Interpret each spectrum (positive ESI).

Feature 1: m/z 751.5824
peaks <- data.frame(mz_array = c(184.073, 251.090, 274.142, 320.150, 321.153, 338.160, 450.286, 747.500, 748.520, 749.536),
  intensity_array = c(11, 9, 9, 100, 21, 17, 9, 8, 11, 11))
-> Formula candidates: C43H79N2O8+ (score 0.24, explains 77%). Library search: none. Elutes at 12.2 min.

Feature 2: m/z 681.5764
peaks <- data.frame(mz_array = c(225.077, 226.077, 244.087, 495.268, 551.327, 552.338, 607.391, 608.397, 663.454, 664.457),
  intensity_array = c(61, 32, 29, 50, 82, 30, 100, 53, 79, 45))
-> Tentative composition C40H77N2O6+. The call may need more than this one scan. Much of the strong signal is not assigned to this ion. Elutes at 12.2 min.

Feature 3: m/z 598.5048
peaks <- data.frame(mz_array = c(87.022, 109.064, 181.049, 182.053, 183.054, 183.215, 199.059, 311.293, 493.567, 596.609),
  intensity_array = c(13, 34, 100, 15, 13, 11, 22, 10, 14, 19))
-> Tentative composition C35H68NO6+. Estimated probability 0.71. Elutes at 12.5 min.
Peak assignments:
m/z 109.064 C7H9O+
m/z 181.049 C9H9O4+

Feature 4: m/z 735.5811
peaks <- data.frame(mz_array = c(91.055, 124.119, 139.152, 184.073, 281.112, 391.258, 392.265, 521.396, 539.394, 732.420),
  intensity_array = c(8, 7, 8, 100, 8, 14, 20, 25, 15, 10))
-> A weak lead: SM 38:4;O2, C43H81N2O6P, [M+H-H2O]+. Estimated probability 0.57. Elutes at 12.8 min.
Peak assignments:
m/z 91.055 C7H7+
m/z 184.073 C5H15NO4P+

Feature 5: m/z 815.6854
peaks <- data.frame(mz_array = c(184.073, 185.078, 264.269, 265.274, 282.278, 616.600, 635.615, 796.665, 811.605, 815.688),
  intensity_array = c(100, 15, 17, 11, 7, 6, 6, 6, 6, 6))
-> A weak lead: SM 41:3;O2, C46H89N2O6P, [M+NH4]+. The selected precursor is its M+1 isotope peak. Estimated probability 0.55. Elutes at 12.8 min.

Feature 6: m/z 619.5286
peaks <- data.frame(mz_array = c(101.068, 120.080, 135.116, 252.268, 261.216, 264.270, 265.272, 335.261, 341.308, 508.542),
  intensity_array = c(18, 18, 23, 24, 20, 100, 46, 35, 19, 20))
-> Small ions: 120.080 C8H10N+. Commonly read as 120.080 (phenylalanine immonium), though other structures fit. Formula: undetermined. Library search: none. Elutes at 12.8 min.

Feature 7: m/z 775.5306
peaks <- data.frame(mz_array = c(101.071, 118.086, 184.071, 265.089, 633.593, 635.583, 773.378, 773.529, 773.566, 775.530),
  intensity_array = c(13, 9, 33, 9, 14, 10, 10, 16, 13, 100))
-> Small ions: 118.086 C5H12NO2+, 101.071 C4H9N2O+. Formula: undetermined. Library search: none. Elutes at 12.9 min.

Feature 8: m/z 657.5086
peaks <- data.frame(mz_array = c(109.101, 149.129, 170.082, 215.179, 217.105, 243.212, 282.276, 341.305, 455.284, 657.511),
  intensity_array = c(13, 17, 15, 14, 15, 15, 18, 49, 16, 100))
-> Small ions: 170.082 C8H12NO3+, 149.129 C6H17N2O2+, 109.101 C8H13+. Formula: undetermined. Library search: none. Elutes at 13.0 min.

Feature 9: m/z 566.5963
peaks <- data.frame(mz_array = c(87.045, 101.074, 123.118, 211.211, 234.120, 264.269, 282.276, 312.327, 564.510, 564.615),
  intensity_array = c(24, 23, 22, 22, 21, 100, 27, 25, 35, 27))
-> Small ions: 87.045 C4H7O2+. Formula: undetermined. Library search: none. Elutes at 13.1 min.

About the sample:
Source given for the study: Homo sapiens
Acquired on: maXis
Food sample: FF5
Material: fermented food
Dataset: CF Sputum vs. Food
Tags: sputum
